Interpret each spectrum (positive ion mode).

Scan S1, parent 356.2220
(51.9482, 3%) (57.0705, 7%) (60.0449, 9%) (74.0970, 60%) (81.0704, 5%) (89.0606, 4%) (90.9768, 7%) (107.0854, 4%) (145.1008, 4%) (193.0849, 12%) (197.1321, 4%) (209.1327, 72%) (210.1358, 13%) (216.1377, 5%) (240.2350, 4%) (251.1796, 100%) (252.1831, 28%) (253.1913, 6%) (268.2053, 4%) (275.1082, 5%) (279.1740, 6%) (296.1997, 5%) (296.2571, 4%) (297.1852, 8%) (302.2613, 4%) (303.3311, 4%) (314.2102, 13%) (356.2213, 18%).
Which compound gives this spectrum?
Ion formula probably C22H30NO3+. It comes off at 388 s.
Fragment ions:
356.2213 = C22H30NO3+ precursor
297.1852 = C20H25O2+ (loss of C2H5NO)
251.1796 = C19H23+
209.1327 = C16H17+
197.1321 = C15H17+
81.0704 = C6H9+
74.0970 = C4H12N+
60.0449 = C2H6NO+
57.0705 = C4H9+

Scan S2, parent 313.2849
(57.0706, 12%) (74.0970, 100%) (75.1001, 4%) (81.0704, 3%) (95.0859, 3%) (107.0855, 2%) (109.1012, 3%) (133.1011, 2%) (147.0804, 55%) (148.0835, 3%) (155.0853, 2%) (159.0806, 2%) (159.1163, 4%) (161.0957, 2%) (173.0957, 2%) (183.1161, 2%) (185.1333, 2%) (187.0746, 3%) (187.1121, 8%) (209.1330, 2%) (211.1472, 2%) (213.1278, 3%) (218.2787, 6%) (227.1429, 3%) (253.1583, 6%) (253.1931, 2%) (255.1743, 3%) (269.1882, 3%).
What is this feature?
Ion formula probably C18H37N2O2+. This ion alone may not settle the call. It comes off at 389 s.
Fragment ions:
159.1163 = C12H15+
147.0804 = C10H11O+
74.0970 = C4H12N+
57.0706 = C4H9+

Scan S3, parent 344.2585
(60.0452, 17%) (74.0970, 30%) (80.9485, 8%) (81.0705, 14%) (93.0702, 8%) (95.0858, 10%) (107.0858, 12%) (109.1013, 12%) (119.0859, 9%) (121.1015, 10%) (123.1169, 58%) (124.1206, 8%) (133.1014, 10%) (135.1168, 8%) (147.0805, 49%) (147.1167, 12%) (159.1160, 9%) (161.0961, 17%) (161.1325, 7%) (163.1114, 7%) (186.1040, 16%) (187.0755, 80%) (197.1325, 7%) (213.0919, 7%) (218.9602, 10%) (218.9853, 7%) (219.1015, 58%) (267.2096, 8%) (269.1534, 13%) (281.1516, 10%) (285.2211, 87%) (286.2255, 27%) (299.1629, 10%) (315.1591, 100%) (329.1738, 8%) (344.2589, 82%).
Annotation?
C22H34NO2+; most likely C22H33NO2 as [M+H]+. No structure assigned. A better scan would help confirm this. It comes off at 389 s.
Fragment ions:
344.2589 = C22H34NO2+ precursor
285.2211 = C20H29O+ (loss of C2H5NO)
197.1325 = C15H17+
187.0755 = C12H11O2+
186.1040 = C13H14O+•
163.1114 = C11H15O+
161.1325 = C12H17+
161.0961 = C11H13O+
147.1167 = C11H15+
147.0805 = C10H11O+
135.1168 = C10H15+
123.1169 = C9H15+
119.0859 = C9H11+
109.1013 = C8H13+
107.0858 = C8H11+
95.0858 = C7H11+
93.0702 = C7H9+
81.0705 = C6H9+
74.0970 = C4H12N+
60.0452 = C2H6NO+

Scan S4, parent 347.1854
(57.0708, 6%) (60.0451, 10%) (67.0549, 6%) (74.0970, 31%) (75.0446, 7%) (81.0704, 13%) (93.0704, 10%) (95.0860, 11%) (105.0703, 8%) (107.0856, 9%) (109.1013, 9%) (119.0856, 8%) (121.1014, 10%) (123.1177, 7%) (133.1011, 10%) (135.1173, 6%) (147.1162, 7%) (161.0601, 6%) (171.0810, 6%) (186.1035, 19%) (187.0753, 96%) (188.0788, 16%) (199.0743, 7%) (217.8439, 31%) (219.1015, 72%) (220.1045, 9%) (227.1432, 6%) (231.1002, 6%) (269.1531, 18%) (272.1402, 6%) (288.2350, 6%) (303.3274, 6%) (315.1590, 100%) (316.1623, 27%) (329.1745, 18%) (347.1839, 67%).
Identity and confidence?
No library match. No confident formula. Neutral losses: H2O to 329.1745, CH4O to 315.1590. Small ions: 135.1173 C10H15+, 119.0856 C9H11+, 109.1013 C8H13+, 107.0856 C8H11+, 105.0703 C8H9+, 95.0860 C7H11+, 93.0704 C7H9+, 81.0704 C6H9+, 75.0446 C3H7O2+, 74.0970 C4H12N+. It comes off at 390 s.

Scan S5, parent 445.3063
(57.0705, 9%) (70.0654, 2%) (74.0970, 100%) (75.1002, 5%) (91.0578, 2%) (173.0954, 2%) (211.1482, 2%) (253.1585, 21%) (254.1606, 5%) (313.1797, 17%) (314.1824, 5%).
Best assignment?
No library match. Candidate ion formulas, none certain: C26H41N2O4+ (score 0.57, explains 56%). If right, neutral C26H40N2O4, [M+H]+. Assuming C26H41N2O4+: peaks explained: 313.1797 C20H25O3+, 253.1585 C18H21O+, 74.0970 C4H12N+, 57.0705 C4H9+. It comes off at 390 s.

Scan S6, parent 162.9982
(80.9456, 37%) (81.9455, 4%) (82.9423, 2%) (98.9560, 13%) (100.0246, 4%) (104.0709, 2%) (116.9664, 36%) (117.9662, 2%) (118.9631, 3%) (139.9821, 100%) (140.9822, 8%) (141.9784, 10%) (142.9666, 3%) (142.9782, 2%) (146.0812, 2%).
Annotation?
Likely inorganic or metal-containing ion. It comes off at 390 s.

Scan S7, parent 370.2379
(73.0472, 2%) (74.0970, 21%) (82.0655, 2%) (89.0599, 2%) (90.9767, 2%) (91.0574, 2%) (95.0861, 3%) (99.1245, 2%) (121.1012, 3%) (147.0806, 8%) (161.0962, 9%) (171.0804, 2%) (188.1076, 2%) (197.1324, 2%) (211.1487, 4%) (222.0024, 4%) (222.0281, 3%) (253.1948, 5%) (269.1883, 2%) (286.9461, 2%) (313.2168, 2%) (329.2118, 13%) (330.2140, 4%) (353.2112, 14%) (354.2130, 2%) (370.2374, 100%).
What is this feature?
Ion formula probably C23H32NO3+. It comes off at 392 s.
Fragment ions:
370.2374 = C23H32NO3+ precursor
353.2112 = C23H29O3+ (loss of NH3)
329.2118 = C21H29O3+ (loss of C2H3N)
313.2168 = C21H29O2+ (loss of C2H3NO)
253.1948 = C19H25+
211.1487 = C16H19+
197.1324 = C15H17+
188.1076 = C12H14NO+
171.0804 = C12H11O+
161.0962 = C11H13O+
147.0806 = C10H11O+
95.0861 = C7H11+
82.0655 = C5H8N+
74.0970 = C4H12N+

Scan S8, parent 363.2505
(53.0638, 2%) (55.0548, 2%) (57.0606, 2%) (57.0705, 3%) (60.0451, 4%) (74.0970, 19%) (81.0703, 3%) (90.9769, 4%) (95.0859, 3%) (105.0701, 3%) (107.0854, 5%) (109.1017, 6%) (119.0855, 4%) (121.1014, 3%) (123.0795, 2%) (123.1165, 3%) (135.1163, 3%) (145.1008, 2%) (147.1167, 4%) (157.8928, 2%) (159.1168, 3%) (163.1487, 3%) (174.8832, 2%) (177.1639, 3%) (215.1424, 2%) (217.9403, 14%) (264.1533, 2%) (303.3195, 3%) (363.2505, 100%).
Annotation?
Ion formula C20H36NaO4+; adduct and structure open. A better scan would help confirm this. It comes off at 393 s.

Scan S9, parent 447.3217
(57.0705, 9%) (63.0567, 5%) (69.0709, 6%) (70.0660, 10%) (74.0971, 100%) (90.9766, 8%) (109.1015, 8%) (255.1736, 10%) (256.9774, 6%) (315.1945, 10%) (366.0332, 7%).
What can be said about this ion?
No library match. No confident formula. Small ions: 109.1015 C8H13+, 57.0705 C4H9+. It comes off at 395 s.

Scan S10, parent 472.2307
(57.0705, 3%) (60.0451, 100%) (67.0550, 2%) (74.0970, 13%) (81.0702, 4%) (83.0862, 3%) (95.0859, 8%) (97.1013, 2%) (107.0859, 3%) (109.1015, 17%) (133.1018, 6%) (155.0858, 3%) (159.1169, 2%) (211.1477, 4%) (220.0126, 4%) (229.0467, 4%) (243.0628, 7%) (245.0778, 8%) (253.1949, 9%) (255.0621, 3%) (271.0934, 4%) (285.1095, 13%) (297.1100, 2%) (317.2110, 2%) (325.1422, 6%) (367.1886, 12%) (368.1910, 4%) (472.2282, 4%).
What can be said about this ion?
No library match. No confident formula. Small ions: 109.1015 C8H13+, 95.0859 C7H11+, 74.0970 C4H12N+. It comes off at 397 s.

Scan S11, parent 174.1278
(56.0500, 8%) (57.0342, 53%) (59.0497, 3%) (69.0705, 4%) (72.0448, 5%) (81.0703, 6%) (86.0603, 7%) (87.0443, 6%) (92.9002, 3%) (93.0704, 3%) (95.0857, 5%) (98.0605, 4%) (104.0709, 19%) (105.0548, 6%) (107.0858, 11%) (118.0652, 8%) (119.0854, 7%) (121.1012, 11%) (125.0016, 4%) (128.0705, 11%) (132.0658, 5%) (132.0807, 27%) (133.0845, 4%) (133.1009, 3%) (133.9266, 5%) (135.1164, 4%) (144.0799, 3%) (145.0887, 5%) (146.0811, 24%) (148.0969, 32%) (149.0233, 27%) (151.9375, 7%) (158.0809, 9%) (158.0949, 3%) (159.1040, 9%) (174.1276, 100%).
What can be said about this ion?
Ion formula probably C12H16N+. It comes off at 399 s.

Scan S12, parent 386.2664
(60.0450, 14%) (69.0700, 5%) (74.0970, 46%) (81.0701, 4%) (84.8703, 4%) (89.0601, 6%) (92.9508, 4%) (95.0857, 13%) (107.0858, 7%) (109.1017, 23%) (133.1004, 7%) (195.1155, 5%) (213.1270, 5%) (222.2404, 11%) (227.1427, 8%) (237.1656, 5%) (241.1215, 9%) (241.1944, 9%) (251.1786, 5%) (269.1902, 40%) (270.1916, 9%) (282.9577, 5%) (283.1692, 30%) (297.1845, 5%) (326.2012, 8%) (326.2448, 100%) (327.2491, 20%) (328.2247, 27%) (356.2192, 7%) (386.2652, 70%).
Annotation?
C22H37NNaO3+; most likely C22H37NO3 as [M+Na]+. No structure assigned. It comes off at 399 s.
Fragment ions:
386.2652 = C22H37NNaO3+ precursor
328.2247 = C19H31NNaO2+ (loss of C3H6O)
269.1902 = C19H25O+
109.1017 = C8H13+
107.0858 = C8H11+
95.0857 = C7H11+
81.0701 = C6H9+
74.0970 = C4H12N+
69.0700 = C5H9+
60.0450 = C2H6NO+

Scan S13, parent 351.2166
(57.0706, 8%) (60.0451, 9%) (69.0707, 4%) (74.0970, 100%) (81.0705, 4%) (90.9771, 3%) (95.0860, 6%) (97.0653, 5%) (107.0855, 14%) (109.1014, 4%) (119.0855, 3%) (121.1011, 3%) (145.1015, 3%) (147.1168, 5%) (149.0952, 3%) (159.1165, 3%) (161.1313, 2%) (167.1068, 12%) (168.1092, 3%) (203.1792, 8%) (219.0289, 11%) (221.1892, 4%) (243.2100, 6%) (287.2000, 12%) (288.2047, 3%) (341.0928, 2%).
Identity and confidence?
Ion formula probably C20H31O5+. Much of the strong signal is not assigned to this ion. It comes off at 400 s.

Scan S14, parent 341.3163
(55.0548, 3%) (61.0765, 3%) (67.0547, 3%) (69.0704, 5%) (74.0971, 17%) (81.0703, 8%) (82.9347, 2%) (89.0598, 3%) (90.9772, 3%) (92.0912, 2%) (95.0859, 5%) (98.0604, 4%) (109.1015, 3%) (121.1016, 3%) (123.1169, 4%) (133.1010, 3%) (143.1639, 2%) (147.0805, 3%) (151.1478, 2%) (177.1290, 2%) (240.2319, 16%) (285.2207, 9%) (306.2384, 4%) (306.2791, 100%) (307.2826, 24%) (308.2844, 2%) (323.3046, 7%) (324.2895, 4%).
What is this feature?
A weak lead: FA 18:1;O amide of ethylenediamine, C20H40N2O2, [M+H]+. It comes off at 400 s.
Fragment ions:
306.2791 = C20H36NO+ (loss of H2O + NH3)
240.2319 = C15H30NO+
123.1169 = C9H15+
98.0604 = C5H8NO+
95.0859 = C7H11+
81.0703 = C6H9+
74.0971 = C4H12N+
69.0704 = C5H9+

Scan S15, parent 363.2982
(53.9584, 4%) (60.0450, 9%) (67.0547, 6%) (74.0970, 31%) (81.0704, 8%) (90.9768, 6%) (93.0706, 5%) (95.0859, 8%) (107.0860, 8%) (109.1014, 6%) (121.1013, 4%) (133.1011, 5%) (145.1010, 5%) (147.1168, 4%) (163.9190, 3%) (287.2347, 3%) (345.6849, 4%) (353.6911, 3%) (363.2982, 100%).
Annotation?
A weak lead: FA 18:1;O amide of ethylenediamine, C20H40N2O2, [M+Na]+. This ion alone may not settle the call. It comes off at 401 s.
Fragment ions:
363.2982 = C20H40N2NaO2+ precursor
287.2347 = C18H32NaO+ (loss of C2H8N2O)
147.1168 = C11H15+
145.1010 = C11H13+
109.1014 = C8H13+
107.0860 = C8H11+
95.0859 = C7H11+
93.0706 = C7H9+
81.0704 = C6H9+
74.0970 = C4H12N+
67.0547 = C5H7+
60.0450 = C2H6NO+

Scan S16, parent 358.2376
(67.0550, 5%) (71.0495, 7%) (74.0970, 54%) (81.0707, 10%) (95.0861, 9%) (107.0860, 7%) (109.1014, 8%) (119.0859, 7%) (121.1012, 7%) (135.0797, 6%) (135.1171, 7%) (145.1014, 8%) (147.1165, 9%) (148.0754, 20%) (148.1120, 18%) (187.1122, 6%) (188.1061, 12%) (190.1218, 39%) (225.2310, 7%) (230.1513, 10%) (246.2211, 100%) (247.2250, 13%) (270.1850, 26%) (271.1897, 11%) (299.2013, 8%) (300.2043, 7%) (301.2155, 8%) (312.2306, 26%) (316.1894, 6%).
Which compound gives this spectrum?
Ion formula C22H32NO3+; adduct and structure open. It comes off at 403 s.

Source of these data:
Source given for the study: environmental samples
MS platform: Q Exactive HF
Preparation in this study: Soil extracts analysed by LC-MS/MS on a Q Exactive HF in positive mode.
Method: positive mode LC-MS/MS, Q Exactive HF
Material: forest soil
Setting: forest
Data set: Tuebingen Forest Soil Meta-Metabolome
Tags: Soil, Meta-Metabolome
